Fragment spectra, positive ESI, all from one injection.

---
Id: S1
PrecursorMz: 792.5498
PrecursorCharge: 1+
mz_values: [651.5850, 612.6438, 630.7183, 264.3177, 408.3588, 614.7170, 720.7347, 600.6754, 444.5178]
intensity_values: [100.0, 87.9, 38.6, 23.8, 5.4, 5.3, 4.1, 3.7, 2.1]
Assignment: Ion formula C45H79NO8P+; adduct and structure open. A better scan would help confirm this. Much of the strong signal is not assigned to this ion. tR 70.7 min.

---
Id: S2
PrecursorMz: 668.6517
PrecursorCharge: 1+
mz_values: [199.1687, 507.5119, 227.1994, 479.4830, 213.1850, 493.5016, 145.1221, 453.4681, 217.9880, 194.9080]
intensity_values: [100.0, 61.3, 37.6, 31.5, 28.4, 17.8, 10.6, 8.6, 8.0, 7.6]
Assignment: Ion formula probably C42H86NO4+. Estimated probability 0.73. tR 70.7 min.
Annotated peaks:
- 507.5119 C34H67O2+
- 479.4830 C32H63O2+
- 227.1994 C14H27O2+
- 213.1850 C13H25O2+
- 199.1687 C12H23O2+
- 145.1221 C8H17O2+

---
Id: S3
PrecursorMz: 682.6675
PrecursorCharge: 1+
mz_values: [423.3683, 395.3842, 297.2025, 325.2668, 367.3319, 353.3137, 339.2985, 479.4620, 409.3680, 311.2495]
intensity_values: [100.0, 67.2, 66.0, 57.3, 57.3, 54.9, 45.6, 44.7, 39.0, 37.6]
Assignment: Ion formula probably C43H88NO4+. Much of the strong signal is not assigned to this ion. tR 70.7 min.

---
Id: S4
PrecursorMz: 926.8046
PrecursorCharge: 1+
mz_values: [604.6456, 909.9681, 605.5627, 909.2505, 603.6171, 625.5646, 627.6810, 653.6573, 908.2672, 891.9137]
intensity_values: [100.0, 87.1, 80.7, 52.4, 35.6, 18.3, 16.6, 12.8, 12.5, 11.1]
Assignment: Ion formula probably C59H106NO6+. What was isolated is the M+2 isotope of that ion. tR 70.8 min.

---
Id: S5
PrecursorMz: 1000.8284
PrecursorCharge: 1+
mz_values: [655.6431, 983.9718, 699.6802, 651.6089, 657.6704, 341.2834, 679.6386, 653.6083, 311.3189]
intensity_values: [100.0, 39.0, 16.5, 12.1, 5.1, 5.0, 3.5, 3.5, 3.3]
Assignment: Ion formula probably C65H110NO6+. Estimated probability 0.89. tR 70.9 min.
Annotated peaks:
- 699.6802 C51H87+
- 651.6089 C45H79O2+
- 341.2834 C24H37O+

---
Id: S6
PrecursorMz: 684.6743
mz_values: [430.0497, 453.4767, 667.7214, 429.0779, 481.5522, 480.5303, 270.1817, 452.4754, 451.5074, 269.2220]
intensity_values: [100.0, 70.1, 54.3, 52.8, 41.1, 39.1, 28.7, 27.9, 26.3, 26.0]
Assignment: Reads as siloxane background ion. A better scan would help confirm this. Estimated probability 0.93. tR 70.9 min.

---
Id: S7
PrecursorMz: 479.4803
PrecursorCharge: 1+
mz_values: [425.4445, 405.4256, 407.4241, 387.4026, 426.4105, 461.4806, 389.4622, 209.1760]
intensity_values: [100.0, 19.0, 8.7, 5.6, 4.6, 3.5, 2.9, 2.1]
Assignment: Ion formula probably C32H63O2+. A better scan would help confirm this. tR 71.1 min.

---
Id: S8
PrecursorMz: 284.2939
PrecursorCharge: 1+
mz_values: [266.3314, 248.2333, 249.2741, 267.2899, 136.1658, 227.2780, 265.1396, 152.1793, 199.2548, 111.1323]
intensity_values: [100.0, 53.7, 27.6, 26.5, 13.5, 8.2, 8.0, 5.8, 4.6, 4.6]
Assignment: Ion formula probably C18H38NO+. tR 71.1 min.

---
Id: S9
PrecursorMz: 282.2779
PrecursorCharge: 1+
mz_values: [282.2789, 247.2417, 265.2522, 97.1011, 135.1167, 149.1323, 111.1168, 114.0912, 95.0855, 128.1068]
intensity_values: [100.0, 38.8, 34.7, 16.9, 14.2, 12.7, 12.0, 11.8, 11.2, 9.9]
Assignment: A weak lead: FA 18:1 amide, C18H35NO, [M+H]+. Estimated probability 0.53. tR 71.1 min.
Annotated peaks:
- 282.2789 precursor
- 265.2522 C18H33O+ (loss of NH3)
- 247.2417 C18H31+ (loss of H2O + NH3)
- 149.1323 C11H17+
- 135.1167 C10H15+
- 128.1068 C7H14NO+
- 114.0912 C6H12NO+
- 111.1168 C8H15+
- 97.1011 C7H13+
- 95.0855 C7H11+

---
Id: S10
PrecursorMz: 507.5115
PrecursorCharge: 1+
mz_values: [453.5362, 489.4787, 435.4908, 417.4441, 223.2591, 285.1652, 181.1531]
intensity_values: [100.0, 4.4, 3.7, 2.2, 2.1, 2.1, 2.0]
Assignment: Ion formula probably C34H67O2+. A better scan would help confirm this. Much of the strong signal is not assigned to this ion. tR 71.2 min.

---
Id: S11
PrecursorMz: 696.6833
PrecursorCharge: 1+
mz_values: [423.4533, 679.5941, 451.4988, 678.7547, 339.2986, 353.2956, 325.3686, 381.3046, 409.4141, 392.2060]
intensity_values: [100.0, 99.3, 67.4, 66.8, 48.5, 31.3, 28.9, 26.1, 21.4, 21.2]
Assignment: Ion formula probably C44H90NO4+. tR 71.2 min.

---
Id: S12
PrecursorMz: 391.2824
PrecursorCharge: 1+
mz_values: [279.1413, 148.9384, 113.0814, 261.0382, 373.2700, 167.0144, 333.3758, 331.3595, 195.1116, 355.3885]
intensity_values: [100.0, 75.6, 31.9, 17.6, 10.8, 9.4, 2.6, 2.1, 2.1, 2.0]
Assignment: Ion formula probably C24H39O4+. A better scan would help confirm this. Much of the strong signal is not assigned to this ion. tR 71.3 min.

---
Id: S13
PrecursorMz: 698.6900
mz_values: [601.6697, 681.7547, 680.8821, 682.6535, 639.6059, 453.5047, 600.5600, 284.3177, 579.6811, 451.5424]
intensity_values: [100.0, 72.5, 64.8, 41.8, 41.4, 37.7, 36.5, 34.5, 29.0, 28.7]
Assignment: Ion formula probably C44H90NO4+. What was isolated is the M+2 isotope of that ion. tR 71.3 min.

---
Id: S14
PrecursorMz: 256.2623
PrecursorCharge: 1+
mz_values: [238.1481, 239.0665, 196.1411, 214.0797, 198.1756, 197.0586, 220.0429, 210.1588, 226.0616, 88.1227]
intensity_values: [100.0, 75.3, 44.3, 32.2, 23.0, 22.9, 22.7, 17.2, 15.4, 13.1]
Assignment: Ion formula probably C16H34NO+. tR 71.3 min.

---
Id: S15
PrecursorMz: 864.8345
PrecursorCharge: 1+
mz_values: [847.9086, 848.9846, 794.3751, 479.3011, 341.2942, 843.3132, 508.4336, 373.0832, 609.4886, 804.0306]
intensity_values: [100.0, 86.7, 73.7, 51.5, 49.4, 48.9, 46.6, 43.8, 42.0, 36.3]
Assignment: Ion formula probably C55H110NO5+. tR 71.4 min.

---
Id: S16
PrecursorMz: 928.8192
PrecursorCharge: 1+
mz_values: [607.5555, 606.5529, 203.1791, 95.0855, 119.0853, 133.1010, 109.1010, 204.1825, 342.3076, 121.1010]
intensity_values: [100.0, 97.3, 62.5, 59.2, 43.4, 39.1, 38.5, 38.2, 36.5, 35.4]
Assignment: Ion formula probably C59H108NO6+. What was isolated is the M+2 isotope of that ion. Estimated probability 0.65. tR 71.4 min.

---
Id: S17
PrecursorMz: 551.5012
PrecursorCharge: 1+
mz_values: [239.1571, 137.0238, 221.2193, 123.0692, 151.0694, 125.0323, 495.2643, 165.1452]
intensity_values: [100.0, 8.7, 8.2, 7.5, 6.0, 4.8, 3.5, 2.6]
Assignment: Ion formula C35H67O4+; adduct and structure open. A better scan would help confirm this. tR 71.5 min.

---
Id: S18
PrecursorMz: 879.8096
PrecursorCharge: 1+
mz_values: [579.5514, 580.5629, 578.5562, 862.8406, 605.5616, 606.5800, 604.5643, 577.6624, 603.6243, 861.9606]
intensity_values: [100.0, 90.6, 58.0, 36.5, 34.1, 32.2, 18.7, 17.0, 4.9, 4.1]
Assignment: Ion formula probably C54H107N2O6+. A better scan would help confirm this. tR 71.5 min.

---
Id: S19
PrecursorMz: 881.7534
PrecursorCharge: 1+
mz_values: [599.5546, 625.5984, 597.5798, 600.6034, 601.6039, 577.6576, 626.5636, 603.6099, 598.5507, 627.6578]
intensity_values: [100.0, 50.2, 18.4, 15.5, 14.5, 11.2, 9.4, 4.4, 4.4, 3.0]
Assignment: Ion formula C55H102NaO6+; adduct and structure open. A better scan would help confirm this. tR 71.6 min.

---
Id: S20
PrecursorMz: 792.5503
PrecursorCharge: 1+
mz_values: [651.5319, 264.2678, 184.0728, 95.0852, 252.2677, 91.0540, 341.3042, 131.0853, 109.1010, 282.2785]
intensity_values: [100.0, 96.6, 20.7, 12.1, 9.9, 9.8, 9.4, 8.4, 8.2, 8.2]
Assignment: Ion formula C45H79NO8P+; adduct and structure open. Likely class: Glycerophospholipids. Estimated probability 1.00. tR 71.7 min.
Annotated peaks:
- 341.3042 C21H41O3+
- 282.2785 C18H36NO+
- 264.2678 C18H34N+
- 252.2677 C17H34N+
- 184.0728 C5H15NO4P+
- 131.0853 C10H11+
- 109.1010 C8H13+
- 95.0852 C7H11+
- 91.0540 C7H7+

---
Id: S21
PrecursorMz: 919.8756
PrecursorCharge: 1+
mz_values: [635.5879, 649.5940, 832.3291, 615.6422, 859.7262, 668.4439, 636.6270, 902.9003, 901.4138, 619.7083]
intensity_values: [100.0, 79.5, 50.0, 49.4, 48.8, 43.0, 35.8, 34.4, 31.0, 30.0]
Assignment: Ion formula probably C58H115N2O5+. A better scan would help confirm this. tR 71.8 min.

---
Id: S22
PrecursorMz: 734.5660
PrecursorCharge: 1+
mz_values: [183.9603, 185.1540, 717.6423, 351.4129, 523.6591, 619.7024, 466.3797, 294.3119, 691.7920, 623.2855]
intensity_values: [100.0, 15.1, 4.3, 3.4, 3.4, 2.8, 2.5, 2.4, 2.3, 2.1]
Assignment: Ion formula probably C40H81NO8P+. A better scan would help confirm this. tR 71.9 min.

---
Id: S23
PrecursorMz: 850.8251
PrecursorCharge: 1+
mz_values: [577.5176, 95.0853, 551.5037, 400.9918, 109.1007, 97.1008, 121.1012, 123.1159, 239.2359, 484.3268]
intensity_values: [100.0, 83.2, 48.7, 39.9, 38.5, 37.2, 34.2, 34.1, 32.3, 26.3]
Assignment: Low-mass fragments fit 123.1159 C9H15+, 121.1012 C9H13+, 109.1007 C8H13+, 97.1008 C7H13+, 95.0853 C7H11+. No confident formula. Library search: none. tR 71.9 min.

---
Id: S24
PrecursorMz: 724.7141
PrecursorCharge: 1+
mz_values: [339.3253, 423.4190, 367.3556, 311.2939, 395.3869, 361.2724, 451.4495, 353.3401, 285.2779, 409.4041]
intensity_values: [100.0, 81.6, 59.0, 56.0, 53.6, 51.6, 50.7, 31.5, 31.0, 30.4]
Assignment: Tentatively 2-hexadecanoyloxytetradecyl hexadecanoate, CCCCCCCCCCCCCCCC(=O)OCC(CCCCCCCCCCCC)OC(=O)CCCCCCCCCCCCCCC or a related isomer (C46H90O4, [M+NH4]+). Estimated probability 0.51. tR 72.0 min.
Annotated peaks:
- 451.4495 C30H59O2+
- 423.4190 C28H55O2+
- 409.4041 C27H53O2+
- 395.3869 C26H51O2+
- 367.3556 C24H47O2+
- 353.3401 C23H45O2+
- 339.3253 C22H43O2+
- 311.2939 C20H39O2+
- 285.2779 C18H37O2+

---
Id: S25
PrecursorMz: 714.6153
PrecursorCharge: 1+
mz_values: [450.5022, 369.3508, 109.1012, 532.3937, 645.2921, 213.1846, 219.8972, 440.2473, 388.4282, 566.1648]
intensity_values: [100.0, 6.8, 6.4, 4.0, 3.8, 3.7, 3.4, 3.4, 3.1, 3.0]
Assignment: Ion formula probably C49H80NO2+. A better scan would help confirm this. Estimated probability 0.70. tR 72.0 min.
Annotated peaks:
- 450.5022 C31H64N+
- 369.3508 C27H45+
- 109.1012 C8H13+

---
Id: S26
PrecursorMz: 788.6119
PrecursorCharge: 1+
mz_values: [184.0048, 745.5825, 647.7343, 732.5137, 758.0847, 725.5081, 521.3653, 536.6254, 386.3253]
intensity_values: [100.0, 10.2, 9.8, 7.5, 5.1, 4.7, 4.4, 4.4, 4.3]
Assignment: Ion formula probably C44H87NO8P+. tR 72.1 min.

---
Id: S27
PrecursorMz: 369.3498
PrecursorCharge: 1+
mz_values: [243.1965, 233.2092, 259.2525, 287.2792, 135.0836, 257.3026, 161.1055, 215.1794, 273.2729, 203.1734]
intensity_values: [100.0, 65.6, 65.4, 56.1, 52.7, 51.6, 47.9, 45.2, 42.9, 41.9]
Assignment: Ion formula C27H45+; adduct and structure open. A better scan would help confirm this. Much of the strong signal is not assigned to this ion. tR 72.1 min.

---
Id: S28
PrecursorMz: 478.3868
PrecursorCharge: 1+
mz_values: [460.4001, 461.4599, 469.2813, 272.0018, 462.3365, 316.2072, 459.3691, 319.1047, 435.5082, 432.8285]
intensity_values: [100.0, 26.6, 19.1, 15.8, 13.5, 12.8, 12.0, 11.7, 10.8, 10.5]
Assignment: Ion formula probably C29H52NO4+. A better scan would help confirm this. tR 72.1 min.

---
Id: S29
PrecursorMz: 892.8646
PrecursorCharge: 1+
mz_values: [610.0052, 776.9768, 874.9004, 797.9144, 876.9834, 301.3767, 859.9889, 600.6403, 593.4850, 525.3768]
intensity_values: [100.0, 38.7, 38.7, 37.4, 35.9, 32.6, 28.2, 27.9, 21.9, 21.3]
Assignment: Ion formula probably C57H114NO5+. A better scan would help confirm this. tR 72.2 min.

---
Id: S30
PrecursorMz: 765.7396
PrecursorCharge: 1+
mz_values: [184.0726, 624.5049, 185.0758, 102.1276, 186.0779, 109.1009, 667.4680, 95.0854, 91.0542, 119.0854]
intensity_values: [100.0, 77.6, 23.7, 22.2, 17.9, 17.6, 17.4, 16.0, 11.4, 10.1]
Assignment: Low-mass fragments fit 119.0854 C9H11+, 109.1009 C8H13+, 102.1276 C6H16N+, 95.0854 C7H11+, 91.0542 C7H7+. No confident formula. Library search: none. tR 72.2 min.

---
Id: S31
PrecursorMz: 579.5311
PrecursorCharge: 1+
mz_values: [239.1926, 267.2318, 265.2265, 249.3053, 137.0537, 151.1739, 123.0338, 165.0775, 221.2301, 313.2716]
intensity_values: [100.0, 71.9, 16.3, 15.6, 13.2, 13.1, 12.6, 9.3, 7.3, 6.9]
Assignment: Ion formula C37H71O4+; adduct and structure open. A better scan would help confirm this. tR 72.2 min.

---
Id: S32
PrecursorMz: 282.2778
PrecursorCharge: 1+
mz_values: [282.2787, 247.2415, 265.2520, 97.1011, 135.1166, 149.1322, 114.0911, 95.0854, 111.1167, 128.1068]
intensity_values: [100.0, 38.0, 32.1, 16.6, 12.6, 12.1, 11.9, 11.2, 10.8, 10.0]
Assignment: A weak lead: FA 18:1 amide, C18H35NO, [M+H]+. Estimated probability 0.53. tR 72.2 min.
Annotated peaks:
- 282.2787 precursor
- 265.2520 C18H33O+ (loss of NH3)
- 247.2415 C18H31+ (loss of H2O + NH3)
- 149.1322 C11H17+
- 135.1166 C10H15+
- 128.1068 C7H14NO+
- 114.0911 C6H12NO+
- 111.1167 C8H15+
- 97.1011 C7H13+
- 95.0854 C7H11+

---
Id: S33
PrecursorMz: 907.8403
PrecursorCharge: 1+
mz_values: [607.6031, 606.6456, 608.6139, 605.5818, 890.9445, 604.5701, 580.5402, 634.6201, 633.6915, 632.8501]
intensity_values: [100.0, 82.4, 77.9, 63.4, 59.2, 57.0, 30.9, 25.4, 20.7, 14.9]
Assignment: Ion formula probably C56H111N2O6+. This ion alone may not settle the call. tR 72.3 min.

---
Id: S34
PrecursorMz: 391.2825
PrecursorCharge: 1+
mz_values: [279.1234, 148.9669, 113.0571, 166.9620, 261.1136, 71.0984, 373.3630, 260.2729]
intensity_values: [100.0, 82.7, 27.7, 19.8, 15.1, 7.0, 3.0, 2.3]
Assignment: Ion formula probably C24H39O4+. A better scan would help confirm this. Much of the strong signal is not assigned to this ion. tR 72.4 min.

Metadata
Species: Mus musculus
Instrument: LTQ Orbitrap Velos
Study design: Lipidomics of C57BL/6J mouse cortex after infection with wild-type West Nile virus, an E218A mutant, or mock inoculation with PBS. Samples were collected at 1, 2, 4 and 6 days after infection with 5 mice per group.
This injection: strain: C57BL/6J; treatment: wild-type West Nile virus; method: LC-MS/MS lipidomics, positive mode, C18 150 mm; material: brain cortex; time: 2 days; extract: MPLEx chloroform/methanol, lipid phase
Title: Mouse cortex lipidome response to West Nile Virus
